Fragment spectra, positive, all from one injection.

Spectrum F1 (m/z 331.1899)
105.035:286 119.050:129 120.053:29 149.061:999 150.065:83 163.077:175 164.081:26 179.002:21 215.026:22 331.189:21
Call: [M+Na]+ of C18H28O4; best candidate, uncertain: 2-(2-heptoxyethoxy)ethyl benzoate, CCCCCCCOCCOCCOC(=O)c1ccccc1. Eluted at 6.4 min.
Fragment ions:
  105.035: C7H5O+
  119.050: C8H7O+
  149.061: C9H9O2+
  163.077: C10H11O2+
  331.189: C18H28NaO4+ (precursor)
Structure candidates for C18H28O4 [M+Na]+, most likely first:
  2-(2-heptoxyethoxy)ethyl benzoate, CCCCCCCOCCOCCOC(=O)c1ccccc1 0.58
  not listed 0.42

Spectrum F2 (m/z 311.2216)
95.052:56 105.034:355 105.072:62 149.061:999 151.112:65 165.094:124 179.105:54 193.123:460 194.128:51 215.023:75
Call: C18H31O4+; most likely C18H30O4 as [M+H]+. No structure assigned. This scan alone may not settle the call. Eluted at 6.4 min.
Fragment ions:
  105.034: C7H5O+
  105.072: C8H9+
  149.061: C9H9O2+
  151.112: C10H15O+
  179.105: C11H15O2+
  193.123: C12H17O2+

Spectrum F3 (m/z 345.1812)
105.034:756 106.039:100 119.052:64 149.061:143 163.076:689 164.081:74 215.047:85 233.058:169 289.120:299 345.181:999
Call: C15H31NaO5P+; most likely C15H31O5P as [M+Na]+. No structure assigned. Likely class: Organic phosphonic acids and derivatives. This scan alone may not settle the call. Eluted at 6.4 min.
Fragment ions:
  105.034: C7H5O+
  149.061: C9H9O2+
  163.076: C10H11O2+
  233.058: C7H15NaO5P+
  289.120: C11H23NaO5P+ (loss of C4H8)
  345.181: C15H31NaO5P+ (precursor)
Structure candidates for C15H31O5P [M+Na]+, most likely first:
  butyl 3-dibutoxyphosphorylpropanoate, CCCCOC(=O)CCP(=O)(OCCCC)OCCCC 0.33
  butyl 2-dibutoxyphosphorylpropanoate, CCCCOC(=O)C(C)P(=O)(OCCCC)OCCCC 0.05
  not listed 0.62

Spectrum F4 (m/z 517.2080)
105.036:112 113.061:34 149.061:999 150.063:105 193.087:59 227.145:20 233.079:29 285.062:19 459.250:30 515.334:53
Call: Best ion formula, uncertain: C27H33O10+. Likely class: Benzene and substituted derivatives. Eluted at 6.5 min.
Fragment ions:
  149.061: C9H9O2+
  193.087: C11H13O3+
Structure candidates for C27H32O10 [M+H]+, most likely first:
  O=C(CCCC(=O)OCCOCCOC(=O)c1ccccc1)OCCOCCOC(=O)c1ccccc1 (in silico) 0.15
  CC(C)(C(=O)OCCOCCOC(=O)c1ccccc1)C(=O)OCCOCCOC(=O)c1ccccc1 (in silico) 0.03
  not listed 0.82

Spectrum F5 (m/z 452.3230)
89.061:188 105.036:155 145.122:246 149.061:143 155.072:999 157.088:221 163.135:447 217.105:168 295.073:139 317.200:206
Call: [M+NH4]+ of C22H42O8; best candidate, uncertain: Bis[2-(2-butoxyethoxy)ethyl] hexandioate, CCCCOCCOCCOC(=O)CCCCC(=O)OCCOCCOCCCC. Eluted at 6.7 min.
Fragment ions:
  89.061: C4H9O2+
  145.122: C8H17O2+
  149.061: C9H9O2+
  155.072: C8H11O3+
  157.088: C8H13O3+
  163.135: C8H19O3+
  217.105: C10H17O5+
Structure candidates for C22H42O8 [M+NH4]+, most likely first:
  Bis[2-(2-butoxyethoxy)ethyl] hexandioate, CCCCOCCOCCOC(=O)CCCCC(=O)OCCOCCOCCCC 0.67
  bis[2-[2-(2-methylpropoxy)ethoxy]ethyl] hexanedioate, CC(C)COCCOCCOC(=O)CCCCC(=O)OCCOCCOCC(C)C 0.05
  not listed 0.28

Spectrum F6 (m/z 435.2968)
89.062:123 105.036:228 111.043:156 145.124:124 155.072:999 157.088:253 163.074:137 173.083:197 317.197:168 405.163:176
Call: [M+H]+ of C22H42O8, probably Bis[2-(2-butoxyethoxy)ethyl] hexandioate, CCCCOCCOCCOC(=O)CCCCC(=O)OCCOCCOCCCC. Eluted at 6.7 min.
Fragment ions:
  89.062: C4H9O2+
  111.043: C6H7O2+
  145.124: C8H17O2+
  155.072: C8H11O3+
  157.088: C8H13O3+
  163.074: C10H11O2+
  173.083: C8H13O4+
  317.197: C16H29O6+
Structure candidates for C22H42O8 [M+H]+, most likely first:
  Bis[2-(2-butoxyethoxy)ethyl] hexandioate, CCCCOCCOCCOC(=O)CCCCC(=O)OCCOCCOCCCC 0.73
  bis[2-[2-(2-methylpropoxy)ethoxy]ethyl] hexanedioate, CC(C)COCCOCCOC(=O)CCCCC(=O)OCCOCCOCC(C)C 0.05
  not listed 0.22

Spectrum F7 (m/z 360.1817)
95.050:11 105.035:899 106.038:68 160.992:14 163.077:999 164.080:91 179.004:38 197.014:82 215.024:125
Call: [M+NH4]+ of C20H22O5; best candidate, uncertain: Di(propylene glycol) dibenzoate, CC(COCC(C)OC(=O)c1ccccc1)OC(=O)c1ccccc1. Likely class: Benzene and substituted derivatives. Eluted at 6.7 min.
Fragment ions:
  105.035: C7H5O+
  163.077: C10H11O2+
Structure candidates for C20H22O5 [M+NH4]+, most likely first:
  Di(propylene glycol) dibenzoate, CC(COCC(C)OC(=O)c1ccccc1)OC(=O)c1ccccc1 0.62
  2-(2-benzoyloxypropoxy)propyl benzoate, CC(COC(=O)c1ccccc1)OCC(C)OC(=O)c1ccccc1 0.14
  2-(1-benzoyloxypropan-2-yloxy)propyl benzoate, CC(COC(=O)c1ccccc1)OC(C)COC(=O)c1ccccc1 0.06
  3-(3-benzoyloxypropoxy)propyl benzoate, O=C(OCCCOCCCOC(=O)c1ccccc1)c1ccccc1 0.04
  not listed 0.14

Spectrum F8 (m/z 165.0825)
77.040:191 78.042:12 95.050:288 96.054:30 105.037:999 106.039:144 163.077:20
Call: Best ion formula, uncertain: C10H11O2+. The selected precursor is its M+2 isotope peak. Eluted at 6.8 min.

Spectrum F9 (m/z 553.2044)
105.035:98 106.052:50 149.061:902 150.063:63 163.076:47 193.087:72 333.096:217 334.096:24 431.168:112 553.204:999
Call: Best ion formula, uncertain: C28H34NaO10+. This scan alone may not settle the call. Eluted at 6.8 min.
Fragment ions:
  105.035: C7H5O+
  149.061: C9H9O2+
  163.076: C10H11O2+
  193.087: C11H13O3+
  553.204: C28H34NaO10+ (precursor)

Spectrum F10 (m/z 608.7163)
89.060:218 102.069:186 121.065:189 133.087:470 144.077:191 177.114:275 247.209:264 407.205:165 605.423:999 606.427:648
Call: Low-mass fragments fit 89.060 C4H9O2+. No confident formula. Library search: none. Eluted at 6.9 min.

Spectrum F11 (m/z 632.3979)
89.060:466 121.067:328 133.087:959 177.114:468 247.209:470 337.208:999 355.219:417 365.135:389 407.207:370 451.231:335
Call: Low-mass fragments fit 89.060 C4H9O2+. No confident formula. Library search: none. Eluted at 6.9 min.

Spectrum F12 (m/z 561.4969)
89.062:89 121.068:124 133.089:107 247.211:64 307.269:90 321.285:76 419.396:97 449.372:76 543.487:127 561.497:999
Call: Mass differences fit H2O to 543.487. No confident formula. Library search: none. Eluted at 6.9 min.

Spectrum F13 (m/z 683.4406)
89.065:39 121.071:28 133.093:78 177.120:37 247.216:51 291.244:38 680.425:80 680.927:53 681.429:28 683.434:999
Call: Best ion formula, uncertain: C35H64NaO11+. This scan alone may not settle the call. Eluted at 7.0 min.

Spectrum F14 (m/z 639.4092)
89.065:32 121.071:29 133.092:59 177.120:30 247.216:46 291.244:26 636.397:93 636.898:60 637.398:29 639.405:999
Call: Best ion formula, uncertain: C33H60NaO10+. This scan alone may not settle the call. Eluted at 7.0 min.

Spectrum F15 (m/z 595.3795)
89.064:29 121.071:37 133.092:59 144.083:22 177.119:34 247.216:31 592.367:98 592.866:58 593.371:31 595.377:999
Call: Best ion formula, uncertain: C31H56NaO9+. This scan alone may not settle the call. Eluted at 7.0 min.

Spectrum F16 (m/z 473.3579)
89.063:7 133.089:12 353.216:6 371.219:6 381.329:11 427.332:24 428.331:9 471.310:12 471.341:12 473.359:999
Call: Best ion formula, uncertain: C30H49O4+. This scan alone may not settle the call. Eluted at 7.1 min.

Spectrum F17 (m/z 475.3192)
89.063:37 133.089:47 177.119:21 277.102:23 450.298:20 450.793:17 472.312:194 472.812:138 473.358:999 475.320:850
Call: Best ion formula, uncertain: C27H43N2O5+. This spectrum alone may not be enough to confirm it. Some main peaks are unassigned, so the spectrum may be mixed. Eluted at 7.2 min.

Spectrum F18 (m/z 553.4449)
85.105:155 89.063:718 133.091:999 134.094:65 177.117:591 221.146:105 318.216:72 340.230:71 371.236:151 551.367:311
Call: Best ion formula, uncertain: C28H61N2O8+. This ion alone may not settle the call. Some main peaks are unassigned, so the spectrum may be mixed. Eluted at 7.3 min.

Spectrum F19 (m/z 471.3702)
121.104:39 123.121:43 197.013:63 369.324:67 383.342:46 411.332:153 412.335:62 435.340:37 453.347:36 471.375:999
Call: Best ion formula, uncertain: C27H51O6+. This scan alone may not settle the call. Eluted at 8.0 min.

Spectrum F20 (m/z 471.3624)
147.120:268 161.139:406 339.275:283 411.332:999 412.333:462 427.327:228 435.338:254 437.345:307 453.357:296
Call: Best ion formula, uncertain: C29H47N2O3+. This scan alone may not settle the call. Eluted at 8.0 min.

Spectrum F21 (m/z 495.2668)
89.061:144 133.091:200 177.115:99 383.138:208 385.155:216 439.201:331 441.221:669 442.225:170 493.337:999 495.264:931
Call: Composition C30H40O4P+; not identified further. This scan alone may not settle the call. Eluted at 8.1 min.

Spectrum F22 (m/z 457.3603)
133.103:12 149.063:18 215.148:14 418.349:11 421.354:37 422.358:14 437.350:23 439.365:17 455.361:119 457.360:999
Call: No confident formula. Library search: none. Eluted at 8.1 min.

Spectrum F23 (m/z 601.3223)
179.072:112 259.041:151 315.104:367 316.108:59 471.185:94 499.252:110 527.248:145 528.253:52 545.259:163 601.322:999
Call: Mass differences fit C4H8 to 545.259. Tentative formulas, best first: C30H49O12+ 0.36. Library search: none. Eluted at 8.2 min.

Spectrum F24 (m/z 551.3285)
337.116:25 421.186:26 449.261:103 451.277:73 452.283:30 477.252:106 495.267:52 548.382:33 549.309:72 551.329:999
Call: C33H44FN2O4+; most likely C33H43FN2O4 as [M+H]+. No structure assigned. This scan alone may not settle the call. Eluted at 8.4 min.
Fragment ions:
  337.116: C19H17N2O4+
  421.186: C26H26FO4+
  477.252: C29H34FN2O3+ (loss of C4H10O)
  495.267: C29H36FN2O4+ (loss of C4H8)
  551.329: C33H44FN2O4+ (precursor)
Structure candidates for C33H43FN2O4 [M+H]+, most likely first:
  Cc1nc2c(cc(C3CCC(C)(C)CC3)n2C)c(-c2cc(F)c3c(c2C)CCCO3)c1C(OC(C)(C)C)C(=O)O 0.27
  not listed 0.73

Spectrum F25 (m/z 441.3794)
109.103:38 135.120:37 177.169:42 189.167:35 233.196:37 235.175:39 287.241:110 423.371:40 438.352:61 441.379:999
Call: Mass differences fit H2O to 423.371. Low-mass fragments fit 109.103 C8H13+. No confident formula. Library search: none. Eluted at 8.9 min.

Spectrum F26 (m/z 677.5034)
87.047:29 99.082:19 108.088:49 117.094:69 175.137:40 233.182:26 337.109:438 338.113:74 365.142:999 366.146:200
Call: Best ion formula, uncertain: C37H70N2NaO7+. This scan alone may not settle the call. Eluted at 9.0 min.

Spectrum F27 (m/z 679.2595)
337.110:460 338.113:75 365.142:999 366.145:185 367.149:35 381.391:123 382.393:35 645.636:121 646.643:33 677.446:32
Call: Tentative formulas, best first: C33H43O15+ 0.34. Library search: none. Eluted at 9.1 min.

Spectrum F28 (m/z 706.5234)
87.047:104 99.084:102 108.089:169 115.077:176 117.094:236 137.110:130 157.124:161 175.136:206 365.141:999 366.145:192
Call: Low-mass fragments fit 157.124 C9H17O2+, 115.077 C6H11O2+. No confident formula. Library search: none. Eluted at 9.2 min.

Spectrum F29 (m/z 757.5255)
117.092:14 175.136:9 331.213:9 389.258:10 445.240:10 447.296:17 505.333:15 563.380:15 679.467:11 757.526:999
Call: Best ion formula, uncertain: C42H75N2NaO6P+. This ion alone may not settle the call. Eluted at 9.4 min.
Fragment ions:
  117.092: C6H13O2+
  445.240: C19H39N2NaO6P+
  757.526: C42H75N2NaO6P+ (precursor)

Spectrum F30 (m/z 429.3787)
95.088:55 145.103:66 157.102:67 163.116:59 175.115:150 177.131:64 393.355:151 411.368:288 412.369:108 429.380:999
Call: Mass differences fit H2O to 411.368, 2 H2O to 393.355. No confident formula. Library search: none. Eluted at 9.4 min.

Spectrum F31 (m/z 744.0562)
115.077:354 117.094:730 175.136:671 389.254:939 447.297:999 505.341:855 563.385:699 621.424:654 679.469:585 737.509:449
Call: Low-mass fragments fit 115.077 C6H11O2+. No confident formula. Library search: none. Eluted at 9.4 min.

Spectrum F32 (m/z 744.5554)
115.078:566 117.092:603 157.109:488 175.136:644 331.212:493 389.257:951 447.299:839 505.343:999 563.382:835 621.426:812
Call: Best ion formula, uncertain: C41H79NO8P+. This scan alone may not settle the call. Eluted at 9.4 min.

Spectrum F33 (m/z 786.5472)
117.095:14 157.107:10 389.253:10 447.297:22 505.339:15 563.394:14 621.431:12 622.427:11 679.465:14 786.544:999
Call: Best ion formula, uncertain: C44H78NNaO7P+. This ion alone may not settle the call. Eluted at 9.6 min.

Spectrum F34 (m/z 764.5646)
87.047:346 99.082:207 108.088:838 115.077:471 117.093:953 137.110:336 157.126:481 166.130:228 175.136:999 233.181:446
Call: Tentatively the lipid PC O-36:6 (C44H78NO7P, [M+H]+). This scan alone may not settle the call. Eluted at 9.6 min.
Fragment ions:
  99.082: C6H11O+
  115.077: C6H11O2+
  117.093: C6H13O2+

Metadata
Organism or sample type: Homo sapiens
Mass spectrometer: maXis
Preparation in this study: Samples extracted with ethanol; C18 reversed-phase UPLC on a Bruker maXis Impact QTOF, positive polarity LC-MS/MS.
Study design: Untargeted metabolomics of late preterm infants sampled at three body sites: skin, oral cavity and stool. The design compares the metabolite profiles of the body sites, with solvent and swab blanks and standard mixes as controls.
Clinical group: healthy late preterm infant
Method: C18 RP-UPLC maXis Impact positive mode
Material: skin swab
